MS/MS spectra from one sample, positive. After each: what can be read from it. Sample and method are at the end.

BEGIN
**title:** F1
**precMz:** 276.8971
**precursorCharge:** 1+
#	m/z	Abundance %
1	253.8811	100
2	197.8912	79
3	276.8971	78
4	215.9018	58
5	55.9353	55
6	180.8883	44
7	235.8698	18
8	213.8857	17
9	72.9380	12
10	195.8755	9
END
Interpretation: Reads as inorganic or metal-containing ion. Estimated probability 0.80. RT 16.2 min.

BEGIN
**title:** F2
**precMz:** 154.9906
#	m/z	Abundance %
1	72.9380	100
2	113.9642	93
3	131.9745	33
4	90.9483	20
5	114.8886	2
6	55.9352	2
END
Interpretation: Reads as inorganic or metal-containing ion. Estimated probability 0.80. RT 16.2 min.

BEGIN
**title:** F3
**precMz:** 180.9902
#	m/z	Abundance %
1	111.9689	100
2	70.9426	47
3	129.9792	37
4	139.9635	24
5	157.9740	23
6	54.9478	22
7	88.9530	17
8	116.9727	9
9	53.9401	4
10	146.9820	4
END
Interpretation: Reads as inorganic or metal-containing ion. Estimated probability 0.80. RT 16.2 min.

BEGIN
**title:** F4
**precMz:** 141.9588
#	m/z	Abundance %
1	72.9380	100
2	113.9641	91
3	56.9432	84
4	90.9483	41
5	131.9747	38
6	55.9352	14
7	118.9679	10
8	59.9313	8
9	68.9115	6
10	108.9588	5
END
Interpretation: Reads as inorganic or metal-containing ion. Estimated probability 0.80. RT 16.2 min.

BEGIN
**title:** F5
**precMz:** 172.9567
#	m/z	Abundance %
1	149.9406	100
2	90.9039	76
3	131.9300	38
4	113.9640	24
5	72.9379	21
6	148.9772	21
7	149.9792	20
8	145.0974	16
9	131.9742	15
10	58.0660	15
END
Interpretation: Reads as inorganic or metal-containing ion. Estimated probability 0.80. RT 16.2 min.

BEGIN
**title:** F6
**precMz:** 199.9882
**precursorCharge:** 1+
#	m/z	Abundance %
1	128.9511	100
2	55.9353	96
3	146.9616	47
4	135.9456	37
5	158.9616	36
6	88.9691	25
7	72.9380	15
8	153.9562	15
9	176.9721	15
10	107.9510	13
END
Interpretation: Reads as inorganic or metal-containing ion. Estimated probability 0.80. RT 16.2 min.

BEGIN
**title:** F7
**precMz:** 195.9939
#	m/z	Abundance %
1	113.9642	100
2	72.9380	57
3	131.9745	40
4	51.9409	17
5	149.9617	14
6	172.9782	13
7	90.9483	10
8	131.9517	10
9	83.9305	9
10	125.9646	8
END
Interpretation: Reads as inorganic or metal-containing ion. Estimated probability 0.80. RT 16.2 min.

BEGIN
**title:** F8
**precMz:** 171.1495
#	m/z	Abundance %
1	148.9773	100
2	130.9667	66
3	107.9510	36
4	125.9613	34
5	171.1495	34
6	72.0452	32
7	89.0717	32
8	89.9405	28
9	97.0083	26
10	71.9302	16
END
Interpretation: Ion formula probably C9H19N2O+. Some main peaks are unassigned, so the spectrum may be mixed. RT 16.2 min.

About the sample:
Acquired on: Q Exactive
Preparation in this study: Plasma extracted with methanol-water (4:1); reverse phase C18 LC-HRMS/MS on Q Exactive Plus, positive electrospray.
Method: C18 positive, Q Exactive Plus
Run type: pooled QC
Data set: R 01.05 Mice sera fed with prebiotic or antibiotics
Tags: C57Bl/6, Mice, plasma
